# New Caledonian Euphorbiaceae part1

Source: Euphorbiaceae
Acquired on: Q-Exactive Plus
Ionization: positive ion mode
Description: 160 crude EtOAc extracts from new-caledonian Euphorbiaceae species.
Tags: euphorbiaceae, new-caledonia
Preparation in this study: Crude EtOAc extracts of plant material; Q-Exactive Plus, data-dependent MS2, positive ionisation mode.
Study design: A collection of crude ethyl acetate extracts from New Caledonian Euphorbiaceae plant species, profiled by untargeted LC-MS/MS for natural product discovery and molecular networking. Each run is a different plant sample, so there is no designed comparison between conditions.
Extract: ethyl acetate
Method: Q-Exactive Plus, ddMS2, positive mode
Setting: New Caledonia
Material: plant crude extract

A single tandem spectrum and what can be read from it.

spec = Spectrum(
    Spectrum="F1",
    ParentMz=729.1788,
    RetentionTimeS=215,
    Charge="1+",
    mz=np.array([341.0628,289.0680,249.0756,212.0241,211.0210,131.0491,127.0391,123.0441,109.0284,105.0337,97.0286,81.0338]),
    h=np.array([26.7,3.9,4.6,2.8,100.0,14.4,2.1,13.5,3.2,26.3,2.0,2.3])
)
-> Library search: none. No formula scored well. Low-mass fragments fit 123.0441 C7H7O2+.
